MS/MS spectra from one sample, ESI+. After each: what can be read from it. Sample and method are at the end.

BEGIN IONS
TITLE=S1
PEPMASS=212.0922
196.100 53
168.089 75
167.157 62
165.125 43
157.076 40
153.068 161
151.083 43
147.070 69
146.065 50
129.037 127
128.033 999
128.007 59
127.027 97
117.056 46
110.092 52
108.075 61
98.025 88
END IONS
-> Tentative formulas, best first: C10H14NO4+ (31% of fragment height). Observed at 117 s.

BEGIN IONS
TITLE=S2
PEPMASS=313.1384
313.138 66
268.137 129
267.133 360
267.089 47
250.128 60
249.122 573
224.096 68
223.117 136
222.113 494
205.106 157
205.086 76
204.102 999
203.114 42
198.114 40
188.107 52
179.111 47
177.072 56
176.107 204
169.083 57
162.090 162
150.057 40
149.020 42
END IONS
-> Ion C14H21N2O6+, likely [M+H]+ of C14H20N2O6; structure open. Class: Carboxylic acids and derivatives. Confidence 0.78. Observed at 127 s.
Fragment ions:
  162.090 C10H12NO+ (C4H9NO5 lost)
  176.107 C11H14NO+ (C3H7NO5 lost)
  188.107 C12H14NO+ (C2H7NO5 lost)
  204.102 C12H14NO2+ (C2H7NO4 lost)
  205.086 C12H13O3+ (C2H8N2O3 lost)
  222.113 C12H16NO3+ (C2H5NO3 lost)
  249.122 C13H17N2O3+ (CH2O2 + H2O lost)
  267.133 C13H19N2O4+ (CH2O2 lost)
  313.138 C14H21N2O6+ precursor

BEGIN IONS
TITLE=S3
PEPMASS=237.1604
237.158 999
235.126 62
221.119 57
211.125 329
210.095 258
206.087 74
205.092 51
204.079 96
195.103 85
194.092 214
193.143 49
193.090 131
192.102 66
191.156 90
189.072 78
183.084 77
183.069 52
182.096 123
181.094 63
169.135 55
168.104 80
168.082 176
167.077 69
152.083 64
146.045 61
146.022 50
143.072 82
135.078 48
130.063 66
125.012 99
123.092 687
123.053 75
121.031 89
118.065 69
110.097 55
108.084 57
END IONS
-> Mass differences fit CH2O2 to 191.156. Fragments with one fitting formula: 123.092 C7H11N2+, 118.065 C8H8N+. Observed at 149 s.

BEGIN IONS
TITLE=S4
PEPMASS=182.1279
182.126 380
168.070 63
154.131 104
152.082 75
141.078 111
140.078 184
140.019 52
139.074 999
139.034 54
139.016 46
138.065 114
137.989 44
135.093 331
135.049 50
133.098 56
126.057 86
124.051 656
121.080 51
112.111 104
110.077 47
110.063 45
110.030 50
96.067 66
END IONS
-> Ion formula probably C9H16N3O+. This spectrum alone may not be enough to confirm it. Confidence 0.54. Observed at 150 s.
Fragment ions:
  112.111 C7H14N+ (C2H2N2O lost)
  124.051 C5H6N3O+ (C4H10 lost)
  138.065 C6H8N3O+ (C3H8 lost)
  152.082 C7H10N3O+ (C2H6 lost)
  182.126 C9H16N3O+ precursor

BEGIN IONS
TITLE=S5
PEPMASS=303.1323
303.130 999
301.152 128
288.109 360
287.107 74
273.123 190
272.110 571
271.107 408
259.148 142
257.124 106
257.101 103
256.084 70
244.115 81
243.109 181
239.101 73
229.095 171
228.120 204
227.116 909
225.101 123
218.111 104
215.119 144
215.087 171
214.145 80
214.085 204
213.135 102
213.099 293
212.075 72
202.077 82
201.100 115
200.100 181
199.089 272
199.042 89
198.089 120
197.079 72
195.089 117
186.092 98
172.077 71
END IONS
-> Ion formula probably C16H19N2O4+. Confidence 0.53. Observed at 157 s.
Fragment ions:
  186.092 C12H12NO+ (C4H7NO3 lost)
  197.079 C10H13O4+ (C6H6N2 lost)
  198.089 C13H12NO+ (C3H7NO3 lost)
  201.100 C12H13N2O+ (C4H6O3 lost)
  214.085 C13H12NO2+ (C3H7NO2 lost)
  225.101 C14H13N2O+ (C2H6O3 lost)
  227.116 C14H15N2O+ (C2H4O3 lost)
  229.095 C13H13N2O2+ (C3H6O2 lost)
  239.101 C11H15N2O4+ (C5H4 lost)
  243.109 C14H15N2O2+ (C2H4O2 lost)
  271.107 C15H15N2O3+ (CH4O lost)
  273.123 C15H17N2O3+ (CH2O lost)
  303.130 C16H19N2O4+ precursor

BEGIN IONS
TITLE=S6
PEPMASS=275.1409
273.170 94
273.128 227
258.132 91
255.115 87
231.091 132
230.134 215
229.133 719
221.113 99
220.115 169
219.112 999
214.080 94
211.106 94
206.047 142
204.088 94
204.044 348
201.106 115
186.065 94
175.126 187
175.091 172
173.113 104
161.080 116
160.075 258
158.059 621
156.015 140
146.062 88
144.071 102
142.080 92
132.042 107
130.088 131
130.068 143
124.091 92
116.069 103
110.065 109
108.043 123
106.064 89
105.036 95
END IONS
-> Tentative formulas, best first: C15H19N2O3+ (40% of fragment height). Fragments with one fitting formula: 116.069 C5H10NO2+. Observed at 157 s.

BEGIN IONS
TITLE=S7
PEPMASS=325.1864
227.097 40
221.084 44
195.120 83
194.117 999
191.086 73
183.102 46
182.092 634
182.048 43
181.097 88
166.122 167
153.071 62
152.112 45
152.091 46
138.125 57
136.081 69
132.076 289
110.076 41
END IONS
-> Tentative formulas, best first: C15H25N4O4+ (69% of fragment height). Observed at 160 s.

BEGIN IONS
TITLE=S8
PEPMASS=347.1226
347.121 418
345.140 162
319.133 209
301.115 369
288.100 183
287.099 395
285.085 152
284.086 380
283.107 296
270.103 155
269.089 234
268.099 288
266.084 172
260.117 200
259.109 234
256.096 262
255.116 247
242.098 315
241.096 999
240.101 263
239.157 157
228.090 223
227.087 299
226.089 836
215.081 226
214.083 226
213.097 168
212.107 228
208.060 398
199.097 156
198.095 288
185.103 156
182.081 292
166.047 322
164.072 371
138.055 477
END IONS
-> Ion C17H19N2O6+, likely [M+H]+ of C17H18N2O6; structure open. Confidence 0.75. Observed at 163 s.
Fragment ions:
  138.055 C7H8NO2+
  182.081 C9H12NO3+ (C8H7NO3 lost)
  208.060 C10H10NO4+ (C7H9NO2 lost)
  212.107 C14H14NO+ (C3H5NO5 lost)
  215.081 C12H11N2O2+ (C5H8O4 lost)
  240.101 C15H14NO2+ (C2H5NO4 lost)
  241.096 C14H13N2O2+ (C3H6O4 lost)
  256.096 C15H14NO3+ (C2H5NO3 lost)
  269.089 C15H13N2O3+ (C2H6O3 lost)
  283.107 C16H15N2O3+ (CH2O2 + H2O lost)
  285.085 C15H13N2O4+ (C2H6O2 lost)
  287.099 C15H15N2O4+ (C2H4O2 lost)
  301.115 C16H17N2O4+ (CH2O2 lost)
  347.121 C17H19N2O6+ precursor

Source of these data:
Source given for the study: animalia
MS platform: maXis
Preparation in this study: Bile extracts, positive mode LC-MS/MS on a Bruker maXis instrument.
Material: bile
Method: positive mode LC-MS/MS, maXis
Study: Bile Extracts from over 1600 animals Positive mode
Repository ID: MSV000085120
